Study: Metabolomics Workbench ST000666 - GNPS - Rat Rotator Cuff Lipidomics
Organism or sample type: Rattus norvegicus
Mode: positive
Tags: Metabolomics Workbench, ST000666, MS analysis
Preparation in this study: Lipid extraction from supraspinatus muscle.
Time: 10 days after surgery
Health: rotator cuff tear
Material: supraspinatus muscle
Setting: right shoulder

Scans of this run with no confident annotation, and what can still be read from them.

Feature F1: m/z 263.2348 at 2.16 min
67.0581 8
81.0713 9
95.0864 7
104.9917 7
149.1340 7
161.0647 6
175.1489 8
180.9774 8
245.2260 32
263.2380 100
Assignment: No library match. Formula: undetermined.

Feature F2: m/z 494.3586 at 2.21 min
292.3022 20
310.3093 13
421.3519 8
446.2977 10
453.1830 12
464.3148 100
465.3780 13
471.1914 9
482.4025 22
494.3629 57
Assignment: Tentative composition C25H53NO6P+. May be an in-source fragment. Confidence 0.82.
Annotated peaks: 494.3629 C25H53NO6P+ (precursor); 464.3148 C23H47NO6P+ (C2H6 lost); 292.3022 C20H38N+

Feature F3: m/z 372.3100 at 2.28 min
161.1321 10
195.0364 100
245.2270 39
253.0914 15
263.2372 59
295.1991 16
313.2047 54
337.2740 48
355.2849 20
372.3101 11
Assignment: Ion formula C21H42NO4+; adduct and structure open.
